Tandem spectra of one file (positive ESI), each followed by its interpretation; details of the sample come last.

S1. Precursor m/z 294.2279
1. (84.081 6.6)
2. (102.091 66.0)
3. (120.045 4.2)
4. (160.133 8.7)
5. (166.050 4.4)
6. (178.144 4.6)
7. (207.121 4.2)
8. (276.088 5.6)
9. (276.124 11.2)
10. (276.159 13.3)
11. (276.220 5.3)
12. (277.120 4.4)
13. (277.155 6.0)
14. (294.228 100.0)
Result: Best ion formula, uncertain: C14H32NO5+. tR 2.9 min.
Peak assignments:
- 84.081: C5H10N+
- 102.091: C5H12NO+
- 160.133: C8H18NO2+
- 178.144: C8H20NO3+
- 294.228: precursor

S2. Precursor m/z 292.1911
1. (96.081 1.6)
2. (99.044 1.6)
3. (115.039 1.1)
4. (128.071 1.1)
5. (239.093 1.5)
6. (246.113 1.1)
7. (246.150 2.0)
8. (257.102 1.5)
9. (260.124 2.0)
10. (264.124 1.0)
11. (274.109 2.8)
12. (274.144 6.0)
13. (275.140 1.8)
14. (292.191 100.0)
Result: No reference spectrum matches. No formula scored well. Neutral losses: C2H6O to 246.150. Fragments with one fitting formula: 128.071 C6H10NO2+, 115.039 C5H7O3+, 99.044 C5H7O2+, 96.081 C6H10N+. tR 2.7 min.

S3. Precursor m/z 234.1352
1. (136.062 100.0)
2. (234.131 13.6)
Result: Likely formula C11H15N5O ([M+H]+, ion C11H16N5O+). This scan alone may not settle the call. tR 2.9 min.
Chance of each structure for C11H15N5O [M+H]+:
- [(1R,3S)-3-(6-aminopurin-9-yl)cyclopentyl]methanol, Nc1ncnc2c1ncn2C1CCC(CO)C1 22%
- not listed 78%
Peak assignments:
- 136.062: C5H6N5+ loss of C6H10O

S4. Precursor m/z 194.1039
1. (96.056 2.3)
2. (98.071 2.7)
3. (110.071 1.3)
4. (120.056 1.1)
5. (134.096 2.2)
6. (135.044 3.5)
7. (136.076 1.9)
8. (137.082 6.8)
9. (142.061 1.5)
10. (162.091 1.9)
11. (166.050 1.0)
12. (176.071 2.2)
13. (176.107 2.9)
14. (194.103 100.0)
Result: Best ion formula, uncertain: C8H12N5O+. This spectrum alone may not be enough to confirm it. tR 2.8 min.

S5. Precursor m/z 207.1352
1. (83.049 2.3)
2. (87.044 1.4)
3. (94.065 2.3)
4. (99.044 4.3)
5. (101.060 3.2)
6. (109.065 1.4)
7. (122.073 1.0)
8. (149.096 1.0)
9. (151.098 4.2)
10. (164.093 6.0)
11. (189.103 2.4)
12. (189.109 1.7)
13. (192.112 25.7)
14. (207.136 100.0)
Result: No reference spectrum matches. No formula scored well. Fragments with one fitting formula: 164.093 C7H10N5+, 151.098 C7H11N4+, 101.060 C5H9O2+, 99.044 C5H7O2+, 87.044 C4H7O2+, 83.049 C5H7O+. tR 2.7 min.

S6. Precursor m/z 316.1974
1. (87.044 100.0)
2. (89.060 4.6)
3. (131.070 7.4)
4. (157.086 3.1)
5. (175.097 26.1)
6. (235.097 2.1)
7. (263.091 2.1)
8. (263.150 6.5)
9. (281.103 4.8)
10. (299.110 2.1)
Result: Best ion formula, uncertain: C12H30NO8+. tR 2.7 min.
Peak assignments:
- 87.044: C4H7O2+
- 89.060: C4H9O2+
- 131.070: C6H11O3+
- 263.150: C12H23O6+ loss of 2 H2O + NH3

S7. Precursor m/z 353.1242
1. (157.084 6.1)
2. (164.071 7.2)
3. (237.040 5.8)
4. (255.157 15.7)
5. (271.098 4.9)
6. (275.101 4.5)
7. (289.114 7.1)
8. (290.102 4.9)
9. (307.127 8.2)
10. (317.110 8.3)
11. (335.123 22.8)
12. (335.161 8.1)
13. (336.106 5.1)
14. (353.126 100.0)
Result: Best ion formula, uncertain: C12H26NaO8S+. tR 2.8 min.

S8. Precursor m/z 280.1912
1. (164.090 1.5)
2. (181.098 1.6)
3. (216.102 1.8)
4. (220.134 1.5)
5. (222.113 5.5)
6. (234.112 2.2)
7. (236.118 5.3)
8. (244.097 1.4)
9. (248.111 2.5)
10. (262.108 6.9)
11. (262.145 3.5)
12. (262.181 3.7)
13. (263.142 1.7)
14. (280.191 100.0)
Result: Best ion formula, uncertain: C16H26NO3+. This scan alone may not settle the call. tR 2.8 min.

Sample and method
Source given for the study: environmental samples
Acquired on: Q Exactive
Study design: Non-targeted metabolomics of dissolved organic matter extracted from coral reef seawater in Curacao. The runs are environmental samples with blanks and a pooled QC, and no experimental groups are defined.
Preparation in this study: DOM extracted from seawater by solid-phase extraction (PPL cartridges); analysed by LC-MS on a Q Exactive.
Setting: coral reef
Material: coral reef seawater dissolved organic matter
Method: Q Exactive LC-MS
Extract: solid-phase extraction (PPL)
Data set: DOM - Curacao Coral Reef
